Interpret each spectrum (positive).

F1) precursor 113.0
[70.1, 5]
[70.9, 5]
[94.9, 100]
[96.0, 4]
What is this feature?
Likely inorganic or metal-containing ion. Confidence 0.65. RT 34 s.

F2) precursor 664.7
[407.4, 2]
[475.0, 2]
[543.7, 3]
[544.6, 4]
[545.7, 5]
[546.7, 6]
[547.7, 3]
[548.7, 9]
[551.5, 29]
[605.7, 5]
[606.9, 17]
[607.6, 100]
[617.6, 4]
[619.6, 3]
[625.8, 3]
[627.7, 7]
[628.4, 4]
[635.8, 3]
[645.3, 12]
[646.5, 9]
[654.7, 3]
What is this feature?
Likely inorganic or metal-containing ion. Confidence 0.65. RT 342 s.

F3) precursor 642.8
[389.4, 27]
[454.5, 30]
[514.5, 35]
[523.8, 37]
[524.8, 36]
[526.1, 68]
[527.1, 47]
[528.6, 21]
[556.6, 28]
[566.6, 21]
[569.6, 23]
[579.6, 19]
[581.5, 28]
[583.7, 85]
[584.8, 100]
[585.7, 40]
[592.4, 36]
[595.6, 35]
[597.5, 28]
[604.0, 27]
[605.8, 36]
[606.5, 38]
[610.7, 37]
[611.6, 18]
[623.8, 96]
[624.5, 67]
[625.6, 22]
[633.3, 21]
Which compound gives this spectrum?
Likely inorganic or metal-containing ion. Confidence 0.65. RT 386 s.

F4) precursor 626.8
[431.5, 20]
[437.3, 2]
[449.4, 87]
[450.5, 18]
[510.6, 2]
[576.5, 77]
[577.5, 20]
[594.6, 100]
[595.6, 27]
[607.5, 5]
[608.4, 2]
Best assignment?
Likely inorganic or metal-containing ion. Confidence 0.65. RT 390 s.

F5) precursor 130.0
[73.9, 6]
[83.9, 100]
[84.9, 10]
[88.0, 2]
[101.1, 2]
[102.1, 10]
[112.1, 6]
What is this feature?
Likely inorganic or metal-containing ion. Confidence 0.65. RT 459 s.

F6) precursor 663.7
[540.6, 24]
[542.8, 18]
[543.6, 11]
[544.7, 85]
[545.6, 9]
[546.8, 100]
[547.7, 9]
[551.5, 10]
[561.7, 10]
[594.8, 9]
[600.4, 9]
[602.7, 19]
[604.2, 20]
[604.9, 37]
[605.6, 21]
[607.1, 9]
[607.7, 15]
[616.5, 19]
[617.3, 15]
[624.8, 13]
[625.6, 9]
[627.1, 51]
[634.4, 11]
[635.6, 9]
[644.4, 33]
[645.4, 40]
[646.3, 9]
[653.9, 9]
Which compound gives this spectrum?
Likely inorganic or metal-containing ion. Confidence 0.65. RT 548 s.

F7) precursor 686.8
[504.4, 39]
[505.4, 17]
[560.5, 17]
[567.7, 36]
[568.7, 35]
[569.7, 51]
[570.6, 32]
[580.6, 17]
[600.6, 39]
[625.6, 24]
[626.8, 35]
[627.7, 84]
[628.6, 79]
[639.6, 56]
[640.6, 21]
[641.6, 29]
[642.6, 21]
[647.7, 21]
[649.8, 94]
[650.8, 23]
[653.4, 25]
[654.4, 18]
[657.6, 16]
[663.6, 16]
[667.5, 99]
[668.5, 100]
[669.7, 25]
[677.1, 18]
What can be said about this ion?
Likely inorganic or metal-containing ion. Confidence 0.65. RT 550 s.

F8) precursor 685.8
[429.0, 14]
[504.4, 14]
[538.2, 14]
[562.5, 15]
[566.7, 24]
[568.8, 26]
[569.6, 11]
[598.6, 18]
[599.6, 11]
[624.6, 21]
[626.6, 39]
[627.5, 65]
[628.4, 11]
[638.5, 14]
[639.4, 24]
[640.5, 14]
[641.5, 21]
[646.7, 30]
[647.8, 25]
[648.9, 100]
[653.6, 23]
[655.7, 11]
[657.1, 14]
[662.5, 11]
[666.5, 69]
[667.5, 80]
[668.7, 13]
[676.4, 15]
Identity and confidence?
Likely inorganic or metal-containing ion. Confidence 0.65. RT 561 s.

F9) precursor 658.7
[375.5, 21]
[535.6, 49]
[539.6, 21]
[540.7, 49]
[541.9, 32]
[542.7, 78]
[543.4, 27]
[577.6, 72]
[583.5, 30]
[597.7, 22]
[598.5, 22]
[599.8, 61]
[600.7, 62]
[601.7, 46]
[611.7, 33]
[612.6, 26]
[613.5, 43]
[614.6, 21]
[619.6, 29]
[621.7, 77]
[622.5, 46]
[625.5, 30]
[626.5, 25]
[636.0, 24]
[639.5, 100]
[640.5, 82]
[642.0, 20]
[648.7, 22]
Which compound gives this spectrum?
Likely inorganic or metal-containing ion. Confidence 0.65. RT 569 s.

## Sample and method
Sample origin: Pseudoalteromonas sp. OT59 and Penicillium citrinum
Instrument: LTQ FT
Preparation in this study: Crude extracts of monocultures and co-culture interface, LTQ FT mass spectrometer, MS/MS data-dependent acquisition; n-butanol extraction for interface sample.
Extract: n-butanol
Treatment: co-culture
Title: Interaction between Pseudoalteromonas sp OT59 and Penicillium citrinum
